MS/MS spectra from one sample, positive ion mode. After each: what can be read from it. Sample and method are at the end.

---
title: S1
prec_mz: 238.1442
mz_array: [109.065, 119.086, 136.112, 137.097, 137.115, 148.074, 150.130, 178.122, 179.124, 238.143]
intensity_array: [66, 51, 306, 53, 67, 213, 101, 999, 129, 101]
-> Ion C13H20NO3+, likely [M+H]+ of C13H19NO3; structure open. Elutes at 5.4 min.
Annotated peaks: 109.065 = C7H9O+; 119.086 = C9H11+; 136.112 = C9H14N+; 137.097 = C9H13O+; 178.122 = C11H16NO+ loss of C2H4O2; 238.143 = C13H20NO3+ precursor

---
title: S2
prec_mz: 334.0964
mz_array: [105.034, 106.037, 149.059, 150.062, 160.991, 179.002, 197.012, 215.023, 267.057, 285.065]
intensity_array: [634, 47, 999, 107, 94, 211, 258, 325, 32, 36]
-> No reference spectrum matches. Candidate ion formulas, none certain: C13H20NO7S+, score 0.30. Elutes at 6.5 min.

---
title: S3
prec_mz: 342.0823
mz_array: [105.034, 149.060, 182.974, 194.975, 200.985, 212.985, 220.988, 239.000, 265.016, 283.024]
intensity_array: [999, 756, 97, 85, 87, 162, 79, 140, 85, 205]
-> Reads as calcium adduct ion (CaC17H19N2OCl+). Elutes at 6.5 min.

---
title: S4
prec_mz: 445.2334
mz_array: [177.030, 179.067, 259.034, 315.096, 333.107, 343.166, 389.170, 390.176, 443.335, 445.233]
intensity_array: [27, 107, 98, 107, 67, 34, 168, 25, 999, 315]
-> Best ion formula, uncertain: C20H39NaO7P+. Much of the strong signal is not assigned to this ion. Elutes at 7.9 min.

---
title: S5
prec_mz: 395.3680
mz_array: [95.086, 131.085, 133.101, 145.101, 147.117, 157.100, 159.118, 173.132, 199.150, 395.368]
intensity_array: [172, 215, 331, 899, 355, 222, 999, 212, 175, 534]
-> Best ion formula, uncertain: C29H47+. Elutes at 8.2 min.
Annotated peaks: 95.086 = C7H11+; 131.085 = C10H11+; 133.101 = C10H13+; 145.101 = C11H13+; 147.117 = C11H15+; 157.100 = C12H13+; 159.118 = C12H15+; 173.132 = C13H17+; 395.368 = C29H47+ precursor
Structure candidates, most likely first: Ikshusterol, CCC(CCC(C)C1CCC2C3C(O)C=C4CC(O)CCC4(C)C3CCC12C)C(C)C as [M+H-2H2O]+ (0.19); Stigmast-4-ene-3,6-diol, CCC(CCC(C)C1CCC2C3CC(O)C4=CC(O)CCC4(C)C3CCC12C)C(C)C as [M+H-2H2O]+ (0.04); CCC(CCC(C)C1CCC2C3C=CC4=CC=CCC4(C)C3CCC12C)C(C)C as [M+H]+ (0.04); other (0.73)

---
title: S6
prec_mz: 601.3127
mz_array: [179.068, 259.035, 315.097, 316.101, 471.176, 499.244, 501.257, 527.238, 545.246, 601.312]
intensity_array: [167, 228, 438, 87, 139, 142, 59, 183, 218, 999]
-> Ion C28H51NaO10P+, likely [M+Na]+ of C28H51O10P; structure open. Elutes at 8.7 min.
Annotated peaks: 179.068 = C8H12NaO3+; 471.176 = C20H33NaO9P+; 501.257 = C23H43NaO8P+; 527.238 = C24H41NaO9P+ loss of C4H10O; 545.246 = C24H43NaO10P+ loss of C4H8; 601.312 = C28H51NaO10P+ precursor

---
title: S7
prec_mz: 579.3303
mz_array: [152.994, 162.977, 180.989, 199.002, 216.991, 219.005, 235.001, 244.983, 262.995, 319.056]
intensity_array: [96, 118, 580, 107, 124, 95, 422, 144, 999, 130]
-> Best ion formula, uncertain: C28H52O10P+. Elutes at 8.7 min.
Annotated peaks: 152.994 = C3H6O5P+; 180.989 = C4H6O6P+; 219.005 = C7H8O6P+; 244.983 = C8H6O7P+; 262.995 = C8H8O8P+

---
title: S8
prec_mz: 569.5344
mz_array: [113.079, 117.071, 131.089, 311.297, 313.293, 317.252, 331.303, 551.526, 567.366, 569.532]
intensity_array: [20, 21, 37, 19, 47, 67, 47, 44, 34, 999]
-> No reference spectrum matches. Candidate ion formulas, none certain: C36H73O2S+, score 0.10. Small ions: 117.071 C9H9+. Elutes at 8.9 min.

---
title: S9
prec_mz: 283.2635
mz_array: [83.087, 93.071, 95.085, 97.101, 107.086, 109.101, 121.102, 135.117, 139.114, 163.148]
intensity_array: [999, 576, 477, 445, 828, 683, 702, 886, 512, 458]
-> Ion C18H35O2+, likely [M+H]+ of C18H34O2; structure open. A better scan would help confirm this. Elutes at 9.0 min.
Annotated peaks: 83.087 = C6H11+; 93.071 = C7H9+; 95.085 = C7H11+; 97.101 = C7H13+; 107.086 = C8H11+; 109.101 = C8H13+; 121.102 = C9H13+; 135.117 = C10H15+

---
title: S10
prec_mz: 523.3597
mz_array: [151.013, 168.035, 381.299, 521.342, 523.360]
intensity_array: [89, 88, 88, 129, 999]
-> Best ion formula, uncertain: C28H52NaO7+. A better scan would help confirm this. Elutes at 9.1 min.

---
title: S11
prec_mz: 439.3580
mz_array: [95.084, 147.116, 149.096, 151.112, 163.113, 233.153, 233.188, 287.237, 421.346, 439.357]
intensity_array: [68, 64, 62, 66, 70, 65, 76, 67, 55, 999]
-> Ion C30H47O2+, likely [M+H]+ of C30H46O2; structure open. Elutes at 9.6 min.
Annotated peaks: 147.116 = C11H15+; 149.096 = C10H13O+; 151.112 = C10H15O+; 233.153 = C15H21O2+; 287.237 = C20H31O+; 421.346 = C30H45O+ loss of H2O; 439.357 = C30H47O2+ precursor
Structure candidates for C30H46O2 [M+H]+, most likely first: CC1(CO)CCC2(C)CCC3(C)C(=CC(=O)C4C5(C)CC=CC(C)(C)C5CCC43C)C2C1 (0.06); Olean-12-ene-3,11-dione, CC1(C)CCC2(C)CCC3(C)C(=CC(=O)C4C5(C)CCC(=O)C(C)(C)C5CCC43C)C2C1 (0.05); CC1CCC2(C)CCC3(C)C(=CC(=O)C4C5(C)CCC(=O)C(C)(C)C5CCC43C)C2C1C (0.04); other (0.85)

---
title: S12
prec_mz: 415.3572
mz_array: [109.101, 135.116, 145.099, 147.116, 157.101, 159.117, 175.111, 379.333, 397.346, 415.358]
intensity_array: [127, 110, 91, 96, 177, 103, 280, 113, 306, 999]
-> Composition C28H47O2+; not identified further. A better scan would help confirm this. Elutes at 9.6 min.
Annotated peaks: 109.101 = C8H13+; 135.116 = C10H15+; 147.116 = C11H15+; 157.101 = C12H13+; 159.117 = C12H15+; 175.111 = C12H15O+; 397.346 = C28H45O+ loss of H2O; 415.358 = C28H47O2+ precursor
Structure candidates for C28H46O2 [M+H]+, most likely first: CC(C)=C(C)CCC(C)C1C(O)CC2C3CC=C4CC(O)CCC4(C)C3CCC21C (0.11); C=C1C(O)CC(=CC=C2CCCC3(C)C2CCC3C(C)CCCC(C)(C)C)CC1O (0.04); CC(C)CCCC(C)C1CCC2C3=CC=C4CC(O)C(C)C(O)C4(C)C3CCC21C (0.04); other (0.81)

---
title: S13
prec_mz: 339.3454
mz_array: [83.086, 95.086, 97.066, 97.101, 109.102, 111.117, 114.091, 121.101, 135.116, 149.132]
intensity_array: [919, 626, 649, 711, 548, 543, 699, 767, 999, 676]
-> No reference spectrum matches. No formula scored well. Small ions: 135.116 C10H15+, 121.101 C9H13+, 111.117 C8H15+, 109.102 C8H13+, 97.101 C7H13+, 97.066 C6H9O+, 95.086 C7H11+, 83.086 C6H11+. Elutes at 9.7 min.

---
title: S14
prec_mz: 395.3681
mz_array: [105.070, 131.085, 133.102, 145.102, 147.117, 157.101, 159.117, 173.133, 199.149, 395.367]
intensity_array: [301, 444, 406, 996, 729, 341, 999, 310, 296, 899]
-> Best ion formula, uncertain: C29H47+. Elutes at 9.7 min.
Annotated peaks: 105.070 = C8H9+; 131.085 = C10H11+; 133.102 = C10H13+; 145.102 = C11H13+; 147.117 = C11H15+; 157.101 = C12H13+; 159.117 = C12H15+; 173.133 = C13H17+; 199.149 = C15H19+; 395.367 = C29H47+ precursor
Structure candidates, most likely first: Ikshusterol, CCC(CCC(C)C1CCC2C3C(O)C=C4CC(O)CCC4(C)C3CCC12C)C(C)C as [M+H-2H2O]+ (0.19); Stigmast-4-ene-3,6-diol, CCC(CCC(C)C1CCC2C3CC(O)C4=CC(O)CCC4(C)C3CCC12C)C(C)C as [M+H-2H2O]+ (0.04); CCC(CCC(C)C1CCC2C3C=CC4=CC=CCC4(C)C3CCC12C)C(C)C as [M+H]+ (0.04); other (0.73)

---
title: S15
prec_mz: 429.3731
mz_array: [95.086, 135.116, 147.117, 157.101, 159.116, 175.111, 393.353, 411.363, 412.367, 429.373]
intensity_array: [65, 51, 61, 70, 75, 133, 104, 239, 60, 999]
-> Tentatively CCC(CCC(C)C1CCC2C3C(=O)C=C4CC(O)CCC4(C)C3CCC12C)C(C)C or a related isomer (C29H48O2, [M+H]+). Elutes at 9.9 min.
Annotated peaks: 95.086 = C7H11+; 135.116 = C10H15+; 147.117 = C11H15+; 157.101 = C12H13+; 159.116 = C12H15+; 175.111 = C12H15O+; 393.353 = C29H45+ loss of 2 H2O; 411.363 = C29H47O+ loss of H2O; 429.373 = C29H49O2+ precursor
Structure candidates for C29H48O2 [M+H]+, most likely first: CCC(CCC(C)C1CCC2C3C(=O)C=C4CC(O)CCC4(C)C3CCC12C)C(C)C (0.24); 6alpha-hydroxystigmast-4-en-3-one, CCC(CCC(C)C1CCC2C3CC(O)C4=CC(=O)CCC4(C)C3CCC12C)C(C)C (0.10); CCC(CCC(C)C1CCC2C3C(C=O)=C4CC(O)CCC4(C)C3CCC12C)C(C)C (0.05); other (0.61)

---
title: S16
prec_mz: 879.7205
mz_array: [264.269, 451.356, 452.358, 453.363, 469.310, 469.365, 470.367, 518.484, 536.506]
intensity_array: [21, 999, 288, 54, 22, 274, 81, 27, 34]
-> Best ion formula, uncertain: C58H96NaO4+. Elutes at 9.9 min.

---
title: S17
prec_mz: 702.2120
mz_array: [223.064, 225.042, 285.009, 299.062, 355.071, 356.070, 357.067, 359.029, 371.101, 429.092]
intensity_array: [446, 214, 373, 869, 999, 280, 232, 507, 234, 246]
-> Likely siloxane background ion. Elutes at 10.0 min.

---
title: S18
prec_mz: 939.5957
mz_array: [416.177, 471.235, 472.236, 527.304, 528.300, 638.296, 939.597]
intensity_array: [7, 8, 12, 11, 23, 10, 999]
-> Tentatively CC(C)(C)c1cc(CCC(=O)OCC(CO)(COC(=O)CCc2cc(C(C)(C)C)c(O)c(C(C)(C)C)c2)COC(=O)CCc2cc(C(C)(C)C)c(O)c(C(C)(C)C)c2)cc(C(C)(C)C)c1O (C56H84O10, [M+Na]+). This ion alone may not settle the call. Elutes at 10.1 min.

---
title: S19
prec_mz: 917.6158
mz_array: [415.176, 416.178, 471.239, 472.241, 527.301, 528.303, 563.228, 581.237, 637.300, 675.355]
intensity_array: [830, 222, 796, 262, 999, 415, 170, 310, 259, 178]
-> Tentatively CC(C)(C)c1cc(CCC(=O)OCC(CO)(COC(=O)CCc2cc(C(C)(C)C)c(O)c(C(C)(C)C)c2)COC(=O)CCc2cc(C(C)(C)C)c(O)c(C(C)(C)C)c2)cc(C(C)(C)C)c1O (C56H84O10, [M+H]+). A better scan would help confirm this. Elutes at 10.1 min.
Annotated peaks: 415.176 = C23H27O7+; 471.239 = C27H35O7+; 527.301 = C31H43O7+; 563.228 = C32H35O9+; 581.237 = C32H37O10+; 637.300 = C36H45O10+; 675.355 = C40H51O9+
Structure candidates for C56H84O10 [M+H]+, most likely first: CC(C)(C)c1cc(CCC(=O)OCC(CO)(COC(=O)CCc2cc(C(C)(C)C)c(O)c(C(C)(C)C)c2)COC(=O)CCc2cc(C(C)(C)C)c(O)c(C(C)(C)C)c2)cc(C(C)(C)C)c1O (0.60); other (0.40)

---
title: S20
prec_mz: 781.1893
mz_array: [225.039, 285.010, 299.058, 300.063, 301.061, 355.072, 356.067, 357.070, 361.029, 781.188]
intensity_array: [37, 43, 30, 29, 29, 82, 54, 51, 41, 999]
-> Likely siloxane background ion. Elutes at 10.5 min.

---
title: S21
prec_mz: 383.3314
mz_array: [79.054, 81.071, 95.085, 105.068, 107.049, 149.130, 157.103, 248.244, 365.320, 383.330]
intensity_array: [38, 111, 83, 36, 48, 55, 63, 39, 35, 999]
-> Composition C27H43O+; not identified further. Elutes at 10.7 min.

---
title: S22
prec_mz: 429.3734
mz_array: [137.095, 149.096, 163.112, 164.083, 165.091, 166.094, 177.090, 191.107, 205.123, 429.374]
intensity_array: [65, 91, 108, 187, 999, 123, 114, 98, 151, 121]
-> Ion C29H49O2+, likely [M+H]+ of C29H48O2; structure open. Elutes at 11.1 min.
Annotated peaks: 137.095 = C9H13O+; 149.096 = C10H13O+; 163.112 = C11H15O+; 164.083 = C10H12O2+•; 165.091 = C10H13O2+; 177.090 = C11H13O2+; 191.107 = C12H15O2+; 205.123 = C13H17O2+; 429.374 = C29H49O2+ precursor
Structure candidates for C29H48O2 [M+H]+, most likely first: C=C(C)CCCC(C)CCCC(C)CCCC1(C)CCc2c(C)c(O)c(C)c(C)c2O1 (0.30); C=C(C)C(CCC(C)CCCC(C)C)CCC1(C)CCc2c(C)c(O)c(C)c(C)c2O1 (0.03); other (0.67)

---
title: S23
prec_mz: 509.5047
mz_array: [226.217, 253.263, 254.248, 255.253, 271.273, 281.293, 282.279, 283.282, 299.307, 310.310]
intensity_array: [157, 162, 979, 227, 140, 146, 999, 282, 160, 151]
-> Tentatively N-[2-(tetradecanoylamino)ethyl]hexadecanamide, CCCCCCCCCCCCCCCC(=O)NCCNC(=O)CCCCCCCCCCCCC or a related isomer (C32H64N2O2, [M+H]+). Class: Fatty Acyls. Elutes at 11.1 min.
Annotated peaks: 226.217 = C14H28NO+; 253.263 = C16H33N2+; 254.248 = C16H32NO+; 271.273 = C16H35N2O+; 281.293 = C18H37N2+; 282.279 = C18H36NO+; 299.307 = C18H39N2O+; 310.310 = C20H40NO+
Structure candidates for C32H64N2O2 [M+H]+, most likely first: N-[2-(tetradecanoylamino)ethyl]hexadecanamide, CCCCCCCCCCCCCCCC(=O)NCCNC(=O)CCCCCCCCCCCCC (0.50); other (0.50)

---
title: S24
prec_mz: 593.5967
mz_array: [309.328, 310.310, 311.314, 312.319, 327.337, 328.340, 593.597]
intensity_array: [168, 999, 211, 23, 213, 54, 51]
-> Likely CCCCCCCCCCCCCCCCCC(=O)NCCNC(=O)CCCCCCCCCCCCCCCCC or a close isomer (C38H76N2O2, [M+H]+). Class: Fatty Acyls. Elutes at 11.4 min.
Annotated peaks: 309.328 = C20H41N2+; 310.310 = C20H40NO+; 327.337 = C20H43N2O+; 593.597 = C38H77N2O2+ precursor
Structure candidates for C38H76N2O2 [M+H]+, most likely first: CCCCCCCCCCCCCCCCCC(=O)NCCNC(=O)CCCCCCCCCCCCCCCCC (0.75); other (0.25)

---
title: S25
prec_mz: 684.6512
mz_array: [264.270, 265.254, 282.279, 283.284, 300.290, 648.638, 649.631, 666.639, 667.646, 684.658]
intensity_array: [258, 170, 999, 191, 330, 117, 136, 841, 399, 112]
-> Tentatively the lipid Cer 42:0;O4 (C42H85NO5, [M+H]+). Elutes at 11.5 min.
Annotated peaks: 264.270 = C18H34N+; 265.254 = C18H33O+; 282.279 = C18H36NO+; 300.290 = C18H38NO2+; 666.639 = C42H84NO4+ loss of H2O

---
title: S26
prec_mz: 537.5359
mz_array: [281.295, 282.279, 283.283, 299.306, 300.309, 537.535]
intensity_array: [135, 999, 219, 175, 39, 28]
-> Tentatively N-[2-(hexadecanoylamino)ethyl]hexadecanamide, CCCCCCCCCCCCCCCC(=O)NCCNC(=O)CCCCCCCCCCCCCCC or a related isomer (C34H68N2O2, [M+H]+). Elutes at 11.8 min.
Annotated peaks: 281.295 = C18H37N2+; 282.279 = C18H36NO+; 299.306 = C18H39N2O+; 537.535 = C34H69N2O2+ precursor
Structure candidates for C34H68N2O2 [M+H]+, most likely first: N-[2-(hexadecanoylamino)ethyl]hexadecanamide, CCCCCCCCCCCCCCCC(=O)NCCNC(=O)CCCCCCCCCCCCCCC (0.54); other (0.46)

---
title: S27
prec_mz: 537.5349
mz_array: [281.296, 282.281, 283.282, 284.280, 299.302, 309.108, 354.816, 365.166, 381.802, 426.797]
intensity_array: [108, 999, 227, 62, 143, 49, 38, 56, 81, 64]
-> Tentatively N-[2-(hexadecanoylamino)ethyl]hexadecanamide, CCCCCCCCCCCCCCCC(=O)NCCNC(=O)CCCCCCCCCCCCCCC or a related isomer (C34H68N2O2, [M+H]+). Elutes at 12.3 min.
Annotated peaks: 281.296 = C18H37N2+; 282.281 = C18H36NO+
Structure candidates for C34H68N2O2 [M+H]+, most likely first: N-[2-(hexadecanoylamino)ethyl]hexadecanamide, CCCCCCCCCCCCCCCC(=O)NCCNC(=O)CCCCCCCCCCCCCCC (0.64); other (0.36)

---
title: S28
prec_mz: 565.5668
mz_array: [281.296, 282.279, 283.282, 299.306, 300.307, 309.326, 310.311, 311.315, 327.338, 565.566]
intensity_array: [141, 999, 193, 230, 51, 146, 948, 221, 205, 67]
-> Likely N-[2-(hexadecanoylamino)ethyl]octadecanamide, CCCCCCCCCCCCCCCCCC(=O)NCCNC(=O)CCCCCCCCCCCCCCC or a close isomer (C36H72N2O2, [M+H]+). Elutes at 12.9 min.
Annotated peaks: 281.296 = C18H37N2+; 282.279 = C18H36NO+; 299.306 = C18H39N2O+; 309.326 = C20H41N2+; 310.311 = C20H40NO+; 327.338 = C20H43N2O+; 565.566 = C36H73N2O2+ precursor
Structure candidates for C36H72N2O2 [M+H]+, most likely first: N-[2-(hexadecanoylamino)ethyl]octadecanamide, CCCCCCCCCCCCCCCCCC(=O)NCCNC(=O)CCCCCCCCCCCCCCC (0.73); other (0.27)

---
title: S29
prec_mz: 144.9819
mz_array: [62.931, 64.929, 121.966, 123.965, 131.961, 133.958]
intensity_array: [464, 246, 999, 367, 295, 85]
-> Likely inorganic or metal-containing ion. Elutes at 13.2 min.

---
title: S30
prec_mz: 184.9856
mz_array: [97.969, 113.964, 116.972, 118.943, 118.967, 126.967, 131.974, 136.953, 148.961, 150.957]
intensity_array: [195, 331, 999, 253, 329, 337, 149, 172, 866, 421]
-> Likely inorganic or metal-containing ion. Elutes at 13.2 min.

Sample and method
Organism: Homo sapiens
Mass spectrometer: maXis
Preparation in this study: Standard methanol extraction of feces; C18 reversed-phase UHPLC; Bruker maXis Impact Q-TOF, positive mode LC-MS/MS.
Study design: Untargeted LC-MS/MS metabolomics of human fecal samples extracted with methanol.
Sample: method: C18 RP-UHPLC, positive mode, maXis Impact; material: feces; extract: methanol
Data set: DDW fecal samples
MassIVE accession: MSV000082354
